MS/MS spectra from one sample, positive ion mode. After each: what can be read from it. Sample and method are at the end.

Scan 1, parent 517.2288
• pk 83.0497 6 [C5H7O+]
• pk 83.0860 2
• pk 87.0446 3
• pk 89.0239 1
• pk 89.0602 10 [C4H9O2+]
• pk 101.0601 4 [C5H9O2+]
• pk 102.0682 1
• pk 103.0393 1
• pk 111.0443 14 [C6H7O2+]
• pk 113.0599 1
• pk 127.0753 3
• pk 129.0547 5 [C6H9O3+]
• pk 133.0860 6
• pk 155.0702 46 [C8H11O3+]
• pk 156.0735 5
• pk 173.0808 100 [C8H13O4+]
• pk 174.0841 10
• pk 177.1121 2
• pk 217.1069 5 [C10H17O5+]
• pk 345.1539 4 [C16H25O8+]
• pk 389.1798 2
• pk 517.2255 5 [C24H37O12+ precursor]
What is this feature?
Likely formula C24H36O12 ([M+H]+, ion C24H37O12+). Class: Carboxylic acids and derivatives. (p = 0.81). RT = 3.7 min.
Candidates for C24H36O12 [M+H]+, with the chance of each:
O=C1CCCCC(=O)OCCOC(=O)CCCCC(=O)OCCOC(=O)CCCCC(=O)OCCO1 (in silico) 0.20
none of these 0.80

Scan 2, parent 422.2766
• pk 79.0556 8
• pk 81.0705 11 [C6H9+]
• pk 83.0860 17 [C6H11+]
• pk 89.0602 26 [C4H9O2+]
• pk 97.1016 48 [C7H13+]
• pk 103.0394 8 [C4H7O3+]
• pk 107.0858 19 [C8H11+]
• pk 125.0962 68 [C8H13O+]
• pk 133.0860 9
• pk 143.1083 11
• pk 153.0909 8 [C9H13O2+]
• pk 171.1017 9 [C9H15O3+]
• pk 189.1120 70 [C9H17O4+]
• pk 190.1154 8
• pk 217.1432 42 [C11H21O4+]
• pk 218.1501 6
• pk 227.1274 33 [C12H19O4+]
• pk 245.1381 48 [C12H21O5+]
• pk 246.1458 8
• pk 369.2269 23 [C20H33O6+ (2 H2O + NH3 lost)]
• pk 387.2379 100 [C20H35O7+ (H2O + NH3 lost)]
• pk 388.2415 29
Identity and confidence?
Best ion formula, uncertain: C20H40NO8+. RT = 3.8 min

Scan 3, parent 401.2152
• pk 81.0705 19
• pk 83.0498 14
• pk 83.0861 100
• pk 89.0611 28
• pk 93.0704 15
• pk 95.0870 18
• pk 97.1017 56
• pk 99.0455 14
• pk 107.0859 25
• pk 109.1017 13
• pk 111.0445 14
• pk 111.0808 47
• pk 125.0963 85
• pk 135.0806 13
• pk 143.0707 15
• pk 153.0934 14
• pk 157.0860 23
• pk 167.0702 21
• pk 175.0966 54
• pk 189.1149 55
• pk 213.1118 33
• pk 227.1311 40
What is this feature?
Fragments with one fitting formula: 143.0707 C7H11O3+, 111.0808 C7H11O+, 111.0445 C6H7O2+, 109.1017 C8H13+, 107.0859 C8H11+, 97.1017 C7H13+, 93.0704 C7H9+, 83.0861 C6H11+, 83.0498 C5H7O+, 81.0705 C6H9+. RT = 3.9 min

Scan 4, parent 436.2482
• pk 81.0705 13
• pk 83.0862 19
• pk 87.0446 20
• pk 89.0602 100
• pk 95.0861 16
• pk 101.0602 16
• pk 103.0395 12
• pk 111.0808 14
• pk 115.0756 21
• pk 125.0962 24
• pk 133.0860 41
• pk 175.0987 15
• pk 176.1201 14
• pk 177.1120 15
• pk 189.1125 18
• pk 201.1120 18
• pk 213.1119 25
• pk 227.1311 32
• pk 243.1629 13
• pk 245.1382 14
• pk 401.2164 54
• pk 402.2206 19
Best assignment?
Fragments with one fitting formula: 111.0808 C7H11O+, 103.0395 C4H7O3+, 101.0602 C5H9O2+, 95.0861 C7H11+, 89.0602 C4H9O2+, 87.0446 C4H7O2+, 83.0862 C6H11+, 81.0705 C6H9+. Possible markers: 89.0602 (polyethylene glycol unit). RT = 3.9 min

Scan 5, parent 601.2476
• pk 80.0549 3
• pk 83.0861 2 [C6H11+]
• pk 87.0446 6 [C4H7O2+]
• pk 89.0602 22 [C4H9O2+]
• pk 102.0679 3
• pk 103.0393 2 [C4H7O3+]
• pk 103.0757 2 [C5H11O2+]
• pk 111.0443 2 [C6H7O2+]
• pk 124.0809 2
• pk 133.0859 13
• pk 155.0701 10 [C8H11O3+]
• pk 173.0809 3 [C8H13O4+]
• pk 177.1119 4 [C8H17O4+]
• pk 199.0963 3 [C10H15O4+]
• pk 213.0731 16 [C8H14NaO5+]
• pk 217.1069 7 [C10H17O5+]
• pk 239.0887 6 [C10H16NaO5+]
• pk 385.1465 39 [C16H26NaO9+]
• pk 386.1498 8
• pk 411.1621 20 [C18H28NaO9+]
• pk 412.1653 4
• pk 601.2462 100 [C26H42NaO14+ precursor]
Identity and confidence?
Likely formula C26H42O14 ([M+Na]+, ion C26H42NaO14+). (p = 0.83). RT = 3.8 min

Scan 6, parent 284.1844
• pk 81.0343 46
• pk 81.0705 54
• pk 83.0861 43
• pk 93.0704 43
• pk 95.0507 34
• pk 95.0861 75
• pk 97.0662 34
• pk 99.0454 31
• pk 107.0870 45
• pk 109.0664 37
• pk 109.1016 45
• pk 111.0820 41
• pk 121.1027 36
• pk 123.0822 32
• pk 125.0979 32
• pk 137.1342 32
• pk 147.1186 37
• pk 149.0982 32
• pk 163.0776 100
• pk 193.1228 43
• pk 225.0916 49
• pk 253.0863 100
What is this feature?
Ion formula C15H26NO4+; adduct and structure open. This scan alone may not settle the call. Some main peaks are unassigned, so the spectrum may be mixed. RT = 3.8 min

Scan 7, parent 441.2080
• pk 81.0705 4 [C6H9+]
• pk 83.0860 4 [C6H11+]
• pk 87.0447 4 [C4H7O2+]
• pk 89.0602 16 [C4H9O2+]
• pk 93.0714 2
• pk 95.0861 3 [C7H11+]
• pk 97.1016 3 [C7H13+]
• pk 99.0445 3 [C5H7O2+]
• pk 107.0860 4 [C8H11+]
• pk 109.0663 3
• pk 115.0756 5 [C6H11O2+]
• pk 117.0912 4 [C6H13O2+]
• pk 125.0963 6 [C8H13O+]
• pk 133.0858 7
• pk 143.1198 3
• pk 165.0931 2
• pk 189.1145 3
• pk 197.0814 5 [C10H13O4+]
• pk 211.0937 6 [C9H16NaO4+]
• pk 253.1040 4 [C11H18NaO5+]
• pk 267.1199 5 [C12H20NaO5+]
• pk 441.2085 100 [C20H34NaO9+ precursor]
Which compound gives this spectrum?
Best ion formula, uncertain: C20H34NaO9+. (p = 0.59). RT = 3.8 min

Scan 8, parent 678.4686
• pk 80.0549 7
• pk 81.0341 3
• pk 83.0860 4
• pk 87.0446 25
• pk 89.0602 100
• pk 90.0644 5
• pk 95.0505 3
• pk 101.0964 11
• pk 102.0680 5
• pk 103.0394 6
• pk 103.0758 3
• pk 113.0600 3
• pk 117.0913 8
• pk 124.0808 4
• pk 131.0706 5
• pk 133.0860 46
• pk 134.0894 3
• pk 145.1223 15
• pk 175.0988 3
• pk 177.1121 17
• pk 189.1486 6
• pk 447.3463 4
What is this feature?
Fragments with one fitting formula: 103.0394 C4H7O3+, 101.0964 C6H13O+, 89.0602 C4H9O2+, 87.0446 C4H7O2+. Possible markers: 89.0602 (polyethylene glycol unit). RT = 3.7 min

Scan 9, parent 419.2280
• pk 83.0861 65 [C6H11+]
• pk 89.0602 28 [C4H9O2+]
• pk 97.1016 39 [C7H13+]
• pk 107.0859 13 [C8H11+]
• pk 111.0807 37 [C7H11O+]
• pk 125.0962 60 [C8H13O+]
• pk 133.0860 13
• pk 157.0858 23 [C8H13O3+]
• pk 171.1039 10
• pk 173.0808 28 [C8H13O4+]
• pk 175.0965 55 [C8H15O4+]
• pk 189.1120 62 [C9H17O4+]
• pk 201.1119 8 [C10H17O4+]
• pk 213.1120 82 [C11H17O4+]
• pk 214.1155 12
• pk 227.1276 100 [C12H19O4+]
• pk 228.1311 18
• pk 231.1225 38 [C11H19O5+]
• pk 245.1382 45 [C12H21O5+]
• pk 383.2058 26 [C20H31O7+ (2 H2O lost)]
• pk 401.2168 76 [C20H33O8+ (H2O lost)]
• pk 402.2198 20
What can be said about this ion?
Best ion formula, uncertain: C20H35O9+. RT = 3.8 min

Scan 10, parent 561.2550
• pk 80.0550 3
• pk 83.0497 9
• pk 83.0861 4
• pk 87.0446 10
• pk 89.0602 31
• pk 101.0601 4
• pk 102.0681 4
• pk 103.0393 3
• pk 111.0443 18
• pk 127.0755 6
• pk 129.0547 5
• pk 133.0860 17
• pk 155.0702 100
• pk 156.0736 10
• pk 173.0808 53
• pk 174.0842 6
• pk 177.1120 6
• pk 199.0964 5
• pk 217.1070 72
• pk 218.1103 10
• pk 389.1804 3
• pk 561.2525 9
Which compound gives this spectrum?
Ranked ion formulas (unconfirmed): C26H41O13+ 0.67. The first would be C26H40O13 as [M+H]+. If C26H41O13+: assigned ions: 217.1070 C10H17O5+, 199.0964 C10H15O4+, 177.1120 C8H17O4+, 173.0808 C8H13O4+, 155.0702 C8H11O3+, 129.0547 C6H9O3+, 127.0755 C7H11O2+, 111.0443 C6H7O2+, 89.0602 C4H9O2+, 87.0446 C4H7O2+, 83.0861 C6H11+, 83.0497 C5H7O+. RT = 3.8 min

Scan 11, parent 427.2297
• pk 81.0705 2 [C6H9+]
• pk 83.0861 2 [C6H11+]
• pk 87.0446 3 [C4H7O2+]
• pk 89.0602 11 [C4H9O2+]
• pk 93.0704 2 [C7H9+]
• pk 95.0870 2
• pk 97.0663 2
• pk 97.1017 1 [C7H13+]
• pk 99.0455 2
• pk 101.0612 2
• pk 107.0860 2 [C8H11+]
• pk 109.0651 2 [C7H9O+]
• pk 123.0441 1 [C7H7O2+]
• pk 123.1186 1
• pk 125.0978 3
• pk 133.0861 5
• pk 143.1195 1
• pk 211.0939 4 [C9H16NaO4+]
• pk 239.1297 1 [C13H19O4+]
• pk 267.1248 1
• pk 275.1320 2
• pk 427.2301 100 [C20H36NaO8+ precursor]
Best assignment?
Best ion formula, uncertain: C20H36NaO8+. RT = 3.8 min

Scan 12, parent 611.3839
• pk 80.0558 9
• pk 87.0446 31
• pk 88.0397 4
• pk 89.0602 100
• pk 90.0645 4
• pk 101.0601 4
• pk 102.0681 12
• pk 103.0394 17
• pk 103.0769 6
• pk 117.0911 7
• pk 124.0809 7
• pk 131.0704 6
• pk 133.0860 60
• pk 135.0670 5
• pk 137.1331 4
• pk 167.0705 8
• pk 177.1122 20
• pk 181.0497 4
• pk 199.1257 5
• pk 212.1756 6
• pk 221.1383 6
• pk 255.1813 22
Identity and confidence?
Fragments with one fitting formula: 103.0394 C4H7O3+, 89.0602 C4H9O2+, 87.0446 C4H7O2+. Possible markers: 89.0602 (polyethylene glycol unit). RT = 3.9 min

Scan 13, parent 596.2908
• pk 83.0497 5 [C5H7O+]
• pk 87.0446 8 [C4H7O2+]
• pk 89.0602 24 [C4H9O2+]
• pk 101.0601 3
• pk 111.0443 13 [C6H7O2+]
• pk 129.0547 4
• pk 133.0860 15
• pk 155.0702 70 [C8H11O3+]
• pk 156.0735 7
• pk 173.0808 65 [C8H13O4+]
• pk 174.0841 7
• pk 177.1121 5 [C8H17O4+]
• pk 199.0965 5 [C10H15O4+]
• pk 217.1069 100 [C10H17O5+]
• pk 218.1103 12
• pk 345.1540 23 [C16H25O8+]
• pk 346.1574 5
• pk 389.1801 26 [C18H29O9+]
• pk 390.1834 7
• pk 517.2274 8 [C24H37O12+ (C2H9NO2 lost)]
• pk 561.2542 12 [C26H41O13+ (H2O + NH3 lost)]
• pk 562.2572 4
Best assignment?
Likely formula C26H42O14 ([M+NH4]+, ion C26H46NO14+). Class: Carboxylic acids and derivatives. (p = 0.90). RT = 3.8 min.
Candidates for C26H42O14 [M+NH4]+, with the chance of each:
O=C(O)CCCCC(=O)OCCOCCOC(=O)CCCCC(=O)OCCOCCOC(=O)CCCCC(=O)O (in silico) 0.19
none of these 0.81

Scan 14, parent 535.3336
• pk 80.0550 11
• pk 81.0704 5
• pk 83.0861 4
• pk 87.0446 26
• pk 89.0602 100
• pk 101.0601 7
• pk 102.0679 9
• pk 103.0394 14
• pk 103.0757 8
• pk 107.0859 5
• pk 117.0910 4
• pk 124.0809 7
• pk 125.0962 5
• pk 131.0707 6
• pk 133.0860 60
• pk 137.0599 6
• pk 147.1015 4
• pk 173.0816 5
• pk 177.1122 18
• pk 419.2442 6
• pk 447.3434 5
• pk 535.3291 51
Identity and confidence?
Ranked ion formulas (unconfirmed): C24H47N4O9+ 0.09. Fragments with one fitting formula: 131.0707 C6H11O3+, 103.0757 C5H11O2+, 103.0394 C4H7O3+, 101.0601 C5H9O2+, 89.0602 C4H9O2+, 87.0446 C4H7O2+. Possible markers: 89.0602 (polyethylene glycol unit). RT = 3.9 min

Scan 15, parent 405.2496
• pk 79.0548 15 [C6H7+]
• pk 81.0705 13 [C6H9+]
• pk 83.0861 26 [C6H11+]
• pk 89.0602 14 [C4H9O2+]
• pk 97.1016 70 [C7H13+]
• pk 107.0858 26 [C8H11+]
• pk 125.0962 100 [C8H13O+]
• pk 126.0996 10
• pk 143.1068 14 [C8H15O2+]
• pk 153.0911 11 [C9H13O2+]
• pk 158.0811 9
• pk 171.1013 19 [C9H15O3+]
• pk 189.1120 85 [C9H17O4+]
• pk 190.1154 10
• pk 217.1433 67 [C11H21O4+]
• pk 218.1467 10
• pk 227.1275 43 [C12H19O4+]
• pk 245.1382 69 [C12H21O5+]
• pk 246.1414 11
• pk 369.2274 20 [C20H33O6+ (2 H2O lost)]
• pk 387.2376 61 [C20H35O7+ (H2O lost)]
• pk 388.2415 17
What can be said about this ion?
Best ion formula, uncertain: C20H37O8+. RT = 3.8 min

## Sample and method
Sample origin: Homo sapiens
Mass spectrometer: Q Exactive
Preparation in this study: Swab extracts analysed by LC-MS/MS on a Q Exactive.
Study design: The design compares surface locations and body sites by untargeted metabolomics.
Run details: material: skin swab; area: right
Dataset: MS Human habitat Group 3
Repository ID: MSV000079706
